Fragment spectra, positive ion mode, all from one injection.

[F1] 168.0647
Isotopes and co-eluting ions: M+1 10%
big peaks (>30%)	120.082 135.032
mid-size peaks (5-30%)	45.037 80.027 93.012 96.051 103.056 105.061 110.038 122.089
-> Ion formula probably C8H10NO3+. Retention time: 246 s.

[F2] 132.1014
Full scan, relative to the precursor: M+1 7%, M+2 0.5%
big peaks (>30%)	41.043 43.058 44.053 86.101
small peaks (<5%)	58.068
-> Ion formula C6H14NO2+; adduct and structure open. A better scan would help confirm this. Some main peaks are unassigned, so the spectrum may be mixed. Retention time: 246 s.

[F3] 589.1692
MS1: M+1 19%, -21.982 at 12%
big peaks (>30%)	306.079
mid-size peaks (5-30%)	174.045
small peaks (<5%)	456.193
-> Ion formula probably C20H26N10NaO10+. A better scan would help confirm this. Confidence 0.79. Retention time: 249 s.

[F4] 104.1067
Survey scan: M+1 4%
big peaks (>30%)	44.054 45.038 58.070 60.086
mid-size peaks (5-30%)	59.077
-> Ion formula probably C5H14NO+. This ion alone may not settle the call. Some main peaks are unassigned, so the spectrum may be mixed. Retention time: 249 s.

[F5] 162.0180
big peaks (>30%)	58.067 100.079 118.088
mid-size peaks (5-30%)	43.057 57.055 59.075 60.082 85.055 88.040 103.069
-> Ion formula probably C3H9NNaO3S+. This ion alone may not settle the call. Some main peaks are unassigned, so the spectrum may be mixed. Retention time: 250 s.

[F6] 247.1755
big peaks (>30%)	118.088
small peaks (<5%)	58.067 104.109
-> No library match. Ranked ion formulas (unconfirmed): C10H23N4O3+ 0.31. Retention time: 252 s.

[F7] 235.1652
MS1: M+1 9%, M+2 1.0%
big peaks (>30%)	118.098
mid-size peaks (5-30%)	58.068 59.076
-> Ion formula probably C10H23N2O4+. This ion alone may not settle the call. Retention time: 252 s.

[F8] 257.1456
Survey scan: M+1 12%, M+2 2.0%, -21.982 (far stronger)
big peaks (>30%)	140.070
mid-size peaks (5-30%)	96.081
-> Ion formula probably C10H22N2NaO4+. Confidence 0.82. Retention time: 252 s.

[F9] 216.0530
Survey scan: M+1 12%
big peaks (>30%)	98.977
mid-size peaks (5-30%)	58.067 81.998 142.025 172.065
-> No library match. No formula scored well. Neutral losses: CO2 to 172.065. Low-mass fragments fit 58.067 C3H8N+. Retention time: 256 s.

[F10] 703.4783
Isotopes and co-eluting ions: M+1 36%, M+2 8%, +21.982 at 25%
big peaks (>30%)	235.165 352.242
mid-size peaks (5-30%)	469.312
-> Possibly a dimer of the ion at 352.242. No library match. Ranked ion formulas (unconfirmed): C40H68N2O6P+ 0.10. Retention time: 256 s.

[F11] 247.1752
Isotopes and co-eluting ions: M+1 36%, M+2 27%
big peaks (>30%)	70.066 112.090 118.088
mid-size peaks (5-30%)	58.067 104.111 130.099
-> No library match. No formula scored well. Retention time: 257 s.

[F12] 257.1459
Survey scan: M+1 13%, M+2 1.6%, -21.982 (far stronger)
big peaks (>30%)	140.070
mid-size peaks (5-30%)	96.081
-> Ion formula probably C10H22N2NaO4+. Confidence 0.82. Retention time: 257 s.

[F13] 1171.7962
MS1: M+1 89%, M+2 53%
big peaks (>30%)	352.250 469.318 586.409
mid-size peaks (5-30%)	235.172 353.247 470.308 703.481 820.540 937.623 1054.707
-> Reads as multiply charged ion. This ion alone may not settle the call. Confidence 0.90. Retention time: 257 s.

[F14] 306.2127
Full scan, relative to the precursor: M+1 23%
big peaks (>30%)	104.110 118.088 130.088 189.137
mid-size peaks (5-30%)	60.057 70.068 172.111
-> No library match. No formula scored well. Low-mass fragments fit 118.088 C5H12NO2+. Retention time: 257 s.

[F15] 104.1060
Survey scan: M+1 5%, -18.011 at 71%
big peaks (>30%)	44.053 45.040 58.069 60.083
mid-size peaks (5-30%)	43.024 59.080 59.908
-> Ion formula probably C5H14NO+. This ion alone may not settle the call. Some main peaks are unassigned, so the spectrum may be mixed. Retention time: 258 s.

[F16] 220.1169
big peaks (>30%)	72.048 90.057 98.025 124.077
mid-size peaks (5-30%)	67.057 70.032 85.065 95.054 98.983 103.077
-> Ion formula probably C9H18NO5+. The call may need more than this one scan. Some main peaks are unassigned, so the spectrum may be mixed. Retention time: 258 s.

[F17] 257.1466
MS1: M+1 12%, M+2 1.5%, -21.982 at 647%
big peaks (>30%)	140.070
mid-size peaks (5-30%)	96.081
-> Ion formula probably C10H22N2NaO4+. Confidence 0.82. Retention time: 258 s.

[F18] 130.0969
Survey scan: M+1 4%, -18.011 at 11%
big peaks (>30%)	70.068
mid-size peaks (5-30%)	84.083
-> Likely formula C5H11N3O ([M+H]+, ion C5H12N3O+). Some main peaks are unassigned, so the spectrum may be mixed. Retention time: 260 s.

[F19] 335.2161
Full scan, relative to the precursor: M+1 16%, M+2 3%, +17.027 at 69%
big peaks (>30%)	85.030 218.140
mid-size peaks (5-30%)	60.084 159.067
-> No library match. Ranked ion formulas (unconfirmed): C15H31N2O6+ 0.77. Top candidate: [M+H]+ of C15H30N2O6. If C15H31N2O6+: peaks explained: 218.140 C10H20NO4+, 159.067 C7H11O4+, 85.030 C4H5O2+. Retention time: 260 s.

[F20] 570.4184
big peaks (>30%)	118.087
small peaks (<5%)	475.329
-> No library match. Ranked ion formulas (unconfirmed): C28H60NO10+ 0.14. Low-mass fragments fit 118.087 C5H12NO2+. Retention time: 260 s.

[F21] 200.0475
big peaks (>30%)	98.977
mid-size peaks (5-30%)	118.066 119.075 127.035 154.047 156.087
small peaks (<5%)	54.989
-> Ion formula probably C9H11ClNO2+. The call may need more than this one scan. Some main peaks are unassigned, so the spectrum may be mixed. Retention time: 260 s.

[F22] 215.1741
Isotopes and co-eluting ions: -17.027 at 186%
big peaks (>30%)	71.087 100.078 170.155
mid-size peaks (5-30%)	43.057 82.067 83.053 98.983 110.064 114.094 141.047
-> Tentatively N'-pentylhexanediamide, CCCCCNC(=O)CCCCC(N)=O or a related isomer (C11H22N2O2, [M+H]+). Confidence 0.52. Retention time: 260 s.
Structure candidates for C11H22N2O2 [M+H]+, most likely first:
N'-pentylhexanediamide, CCCCCNC(=O)CCCCC(N)=O, p=0.42
other, p=0.58

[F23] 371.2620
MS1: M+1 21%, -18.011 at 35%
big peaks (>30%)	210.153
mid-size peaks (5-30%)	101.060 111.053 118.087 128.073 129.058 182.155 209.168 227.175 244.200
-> Ion formula C18H35N4O4+; adduct and structure open. A better scan would help confirm this. Some main peaks are unassigned, so the spectrum may be mixed. Retention time: 260 s.

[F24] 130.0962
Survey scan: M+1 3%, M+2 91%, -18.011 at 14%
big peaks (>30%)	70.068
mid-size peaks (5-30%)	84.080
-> Likely formula C5H11N3O ([M+H]+, ion C5H12N3O+). Some main peaks are unassigned, so the spectrum may be mixed. Retention time: 261 s.

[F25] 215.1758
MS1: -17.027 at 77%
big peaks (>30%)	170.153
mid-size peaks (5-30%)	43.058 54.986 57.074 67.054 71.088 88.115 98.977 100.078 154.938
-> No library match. No formula scored well. Low-mass fragments fit 100.078 C5H10NO+, 71.088 C5H11+. Retention time: 261 s.

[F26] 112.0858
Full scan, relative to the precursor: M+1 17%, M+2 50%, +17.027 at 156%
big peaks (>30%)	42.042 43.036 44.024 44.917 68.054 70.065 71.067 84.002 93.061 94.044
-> Ion formula C5H10N3+; adduct and structure open. A better scan would help confirm this. Some main peaks are unassigned, so the spectrum may be mixed. Retention time: 261 s.

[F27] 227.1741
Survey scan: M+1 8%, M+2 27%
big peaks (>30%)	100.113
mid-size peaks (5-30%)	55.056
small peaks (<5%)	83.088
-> Ion formula C12H23N2O2+; adduct and structure open. A better scan would help confirm this. Confidence 0.97. Retention time: 261 s.
Structure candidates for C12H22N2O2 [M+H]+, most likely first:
1,8-diazacyclotetradecane-2,7-dione, O=C1CCCCC(=O)NCCCCCCN1, p=0.42
other, p=0.58

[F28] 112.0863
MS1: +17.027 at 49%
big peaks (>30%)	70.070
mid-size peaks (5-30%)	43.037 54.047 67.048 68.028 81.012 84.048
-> Ion formula probably C5H10N3+. Some main peaks are unassigned, so the spectrum may be mixed. Retention time: 262 s.

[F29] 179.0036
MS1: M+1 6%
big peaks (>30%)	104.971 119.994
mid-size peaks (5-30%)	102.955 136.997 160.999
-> Reads as inorganic or metal-containing ion. Confidence 0.80. Retention time: 262 s.

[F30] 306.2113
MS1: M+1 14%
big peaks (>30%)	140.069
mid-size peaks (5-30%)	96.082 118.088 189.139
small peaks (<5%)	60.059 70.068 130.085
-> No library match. No formula scored well. Low-mass fragments fit 118.088 C5H12NO2+, 96.082 C6H10N+. Retention time: 262 s.

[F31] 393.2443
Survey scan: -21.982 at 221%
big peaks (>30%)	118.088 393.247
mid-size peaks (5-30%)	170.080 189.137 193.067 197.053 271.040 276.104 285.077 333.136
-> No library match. No formula scored well. Low-mass fragments fit 118.088 C5H12NO2+. Retention time: 262 s.

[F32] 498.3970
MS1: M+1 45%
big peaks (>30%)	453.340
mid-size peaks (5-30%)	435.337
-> Ion formula probably C25H56NO8+. The call may need more than this one scan. Retention time: 262 s.

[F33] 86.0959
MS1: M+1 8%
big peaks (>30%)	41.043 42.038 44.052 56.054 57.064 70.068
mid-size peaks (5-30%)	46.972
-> Ion formula probably C5H12N+. Some main peaks are unassigned, so the spectrum may be mixed. Retention time: 263 s.

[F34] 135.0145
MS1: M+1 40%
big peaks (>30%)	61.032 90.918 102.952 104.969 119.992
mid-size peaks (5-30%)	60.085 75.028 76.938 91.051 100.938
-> Reads as inorganic or metal-containing ion. Confidence 0.80. Retention time: 263 s.

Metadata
Species: Haliotis discus hannai
Mass spectrometer: ABI Sciex 5600 TripleTOF
Treatment: 31 °C acute heat for 3 hours
Acclimation: 30 °C for 62 days
Material: hepatopancreas
Method: positive ion mode, HILIC
Sample metadata: heat exposure: group H exposure to 31°C for 3hours; chromatography: HILIC; Acquity UPLC BEH Amide (100 x 2.1mm, 1.7µm)
Data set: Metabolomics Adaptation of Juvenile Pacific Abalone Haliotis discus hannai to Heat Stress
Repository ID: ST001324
